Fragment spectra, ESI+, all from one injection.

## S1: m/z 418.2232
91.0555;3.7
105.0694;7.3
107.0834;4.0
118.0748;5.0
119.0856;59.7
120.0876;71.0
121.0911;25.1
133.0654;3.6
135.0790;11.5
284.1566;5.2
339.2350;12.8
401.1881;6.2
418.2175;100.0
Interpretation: By mass alone: 119.0856 C9H11+, 105.0694 C8H9+. Retention time: 37 s.

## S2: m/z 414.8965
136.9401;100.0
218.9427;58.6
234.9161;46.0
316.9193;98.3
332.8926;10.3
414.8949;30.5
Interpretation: Likely inorganic or metal-containing ion. Retention time: 30 s.

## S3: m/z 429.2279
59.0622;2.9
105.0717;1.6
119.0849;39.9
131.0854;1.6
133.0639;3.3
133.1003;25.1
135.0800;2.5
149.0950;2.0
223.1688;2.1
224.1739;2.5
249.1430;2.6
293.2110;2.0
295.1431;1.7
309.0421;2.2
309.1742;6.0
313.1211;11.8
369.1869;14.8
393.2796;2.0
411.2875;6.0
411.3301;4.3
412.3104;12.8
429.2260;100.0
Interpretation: Tentative composition C25H33O6+. Retention time: 48 s.
Annotated peaks: m/z 119.0849 C9H11+; m/z 131.0854 C10H11+; m/z 133.0639 C9H9O+; m/z 133.1003 C10H13+; m/z 135.0800 C9H11O+; m/z 149.0950 C10H13O+; m/z 223.1688 C14H23O2+; m/z 293.2110 C18H29O3+ (C7H4O3 lost); m/z 313.1211 C22H17O2+ (C3H16O4 lost); m/z 429.2260 precursor
Possible structures for C25H32O6 [M+H]+ (probability): 0.12 Cc1ccc(C2OC3COC(c4ccc(C(C)C)cc4)OC3C(C(O)CO)O2)cc1C; 0.06 Cc1ccc(C2OCC3OC(c4ccc(C(C)C)cc4)OC(C(O)CO)C3O2)cc1C; 0.82 something else

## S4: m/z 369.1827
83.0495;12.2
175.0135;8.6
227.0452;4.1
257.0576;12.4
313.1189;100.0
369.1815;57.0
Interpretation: Tentative composition C21H25N2O4+. Retention time: 50 s.
Annotated peaks: m/z 83.0495 C5H7O+; m/z 227.0452 C12H7N2O3+ (C9H18O lost); m/z 313.1189 C17H17N2O4+ (C4H8 lost); m/z 369.1815 precursor

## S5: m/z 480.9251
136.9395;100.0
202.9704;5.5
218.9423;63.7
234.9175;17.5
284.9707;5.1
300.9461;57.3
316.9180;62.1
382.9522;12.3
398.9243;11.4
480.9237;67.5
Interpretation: Likely inorganic or metal-containing ion. Retention time: 30 s.

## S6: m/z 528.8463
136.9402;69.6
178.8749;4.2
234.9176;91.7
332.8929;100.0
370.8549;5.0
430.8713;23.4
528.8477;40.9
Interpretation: Likely inorganic or metal-containing ion. Retention time: 30 s.

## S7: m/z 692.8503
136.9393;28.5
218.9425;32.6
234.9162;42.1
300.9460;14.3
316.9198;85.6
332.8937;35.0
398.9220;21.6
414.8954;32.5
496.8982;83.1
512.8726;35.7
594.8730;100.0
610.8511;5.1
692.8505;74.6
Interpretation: Likely inorganic or metal-containing ion. Retention time: 28 s.

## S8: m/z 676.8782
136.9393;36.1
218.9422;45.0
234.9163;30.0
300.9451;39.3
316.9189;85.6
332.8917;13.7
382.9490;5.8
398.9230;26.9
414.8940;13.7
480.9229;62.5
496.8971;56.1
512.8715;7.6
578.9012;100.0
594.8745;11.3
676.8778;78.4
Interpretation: Likely inorganic or metal-containing ion. Retention time: 28 s.

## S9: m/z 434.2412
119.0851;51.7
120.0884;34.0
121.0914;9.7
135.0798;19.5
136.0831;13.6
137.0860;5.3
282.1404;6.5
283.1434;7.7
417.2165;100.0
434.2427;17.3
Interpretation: Precursor loses NH3 to 417.2165. Ranked ion formulas (unconfirmed): C26H32N3O3+ 0.63; C24H33N3NaO3+ 0.08. The first would be C26H31N3O3 as [M+H]+. If C26H32N3O3+: peaks explained: 417.2165 C26H29N2O3+, 283.1434 C17H19N2O2+, 135.0798 C9H11O+, 119.0851 C9H11+. Retention time: 43 s.

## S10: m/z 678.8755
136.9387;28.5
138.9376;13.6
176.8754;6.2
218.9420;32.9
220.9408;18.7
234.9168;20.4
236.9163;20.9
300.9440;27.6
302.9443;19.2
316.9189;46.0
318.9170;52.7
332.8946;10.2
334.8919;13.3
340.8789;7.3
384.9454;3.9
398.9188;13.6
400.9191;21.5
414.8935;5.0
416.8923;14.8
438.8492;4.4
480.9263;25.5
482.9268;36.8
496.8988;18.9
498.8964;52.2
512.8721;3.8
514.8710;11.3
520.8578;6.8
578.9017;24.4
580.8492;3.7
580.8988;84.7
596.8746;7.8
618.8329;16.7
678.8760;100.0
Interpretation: Likely inorganic or metal-containing ion. Retention time: 28 s.

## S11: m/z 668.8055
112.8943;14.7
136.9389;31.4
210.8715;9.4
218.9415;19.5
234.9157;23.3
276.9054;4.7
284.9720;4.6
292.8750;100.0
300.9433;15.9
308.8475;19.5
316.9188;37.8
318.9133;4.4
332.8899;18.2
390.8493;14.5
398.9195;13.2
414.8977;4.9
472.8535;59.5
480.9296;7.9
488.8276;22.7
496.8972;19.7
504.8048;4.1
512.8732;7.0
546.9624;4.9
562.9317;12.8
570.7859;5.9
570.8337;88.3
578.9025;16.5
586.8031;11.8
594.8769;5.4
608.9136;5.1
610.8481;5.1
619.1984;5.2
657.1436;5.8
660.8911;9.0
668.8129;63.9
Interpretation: Likely inorganic or metal-containing ion. Retention time: 28 s.

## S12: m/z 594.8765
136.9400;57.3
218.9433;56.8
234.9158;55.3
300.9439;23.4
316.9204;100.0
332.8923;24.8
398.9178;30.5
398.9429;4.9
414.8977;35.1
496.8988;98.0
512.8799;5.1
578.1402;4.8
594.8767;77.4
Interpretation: Likely inorganic or metal-containing ion. Retention time: 31 s.

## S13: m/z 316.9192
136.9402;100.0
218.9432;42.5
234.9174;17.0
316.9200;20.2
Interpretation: Probably not a sample metabolite as such: salt cluster ion, C4H9O8PNaK2+. Retention time: 30 s.

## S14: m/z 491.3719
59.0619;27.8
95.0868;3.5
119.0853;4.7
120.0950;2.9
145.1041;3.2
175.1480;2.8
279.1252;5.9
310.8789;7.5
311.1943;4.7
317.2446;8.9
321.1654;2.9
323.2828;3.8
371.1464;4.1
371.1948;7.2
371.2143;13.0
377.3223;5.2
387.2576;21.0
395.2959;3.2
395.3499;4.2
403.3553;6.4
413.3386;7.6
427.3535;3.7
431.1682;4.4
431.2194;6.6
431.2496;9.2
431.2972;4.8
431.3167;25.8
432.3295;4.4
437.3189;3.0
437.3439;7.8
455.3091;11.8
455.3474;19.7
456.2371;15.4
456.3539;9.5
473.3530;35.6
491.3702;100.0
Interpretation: Tentative composition C30H51O5+. Retention time: 54 s.

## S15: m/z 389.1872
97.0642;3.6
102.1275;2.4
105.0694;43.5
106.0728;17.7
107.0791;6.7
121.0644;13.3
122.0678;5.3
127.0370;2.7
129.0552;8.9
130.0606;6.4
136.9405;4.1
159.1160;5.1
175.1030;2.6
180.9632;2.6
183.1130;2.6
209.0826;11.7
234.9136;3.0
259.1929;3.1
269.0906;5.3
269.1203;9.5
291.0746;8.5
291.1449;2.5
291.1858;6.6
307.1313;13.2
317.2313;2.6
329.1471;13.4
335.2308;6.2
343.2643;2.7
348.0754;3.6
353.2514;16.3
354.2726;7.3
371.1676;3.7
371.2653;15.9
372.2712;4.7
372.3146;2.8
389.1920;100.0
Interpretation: By mass alone: 159.1160 C12H15+, 129.0552 C6H9O3+, 105.0694 C8H9+, 102.1275 C6H16N+. Retention time: 32 s.

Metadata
Source: Homo sapiens
Study design: Lipidomics of retinal exudates in Coats disease, comparing subretinal fluid and cyst/blood-derived material with plasma from patients and a control. Pooled plasma, lipid standards and experiment pools serve as quality and reference samples.
Clinical group: Coats disease
Data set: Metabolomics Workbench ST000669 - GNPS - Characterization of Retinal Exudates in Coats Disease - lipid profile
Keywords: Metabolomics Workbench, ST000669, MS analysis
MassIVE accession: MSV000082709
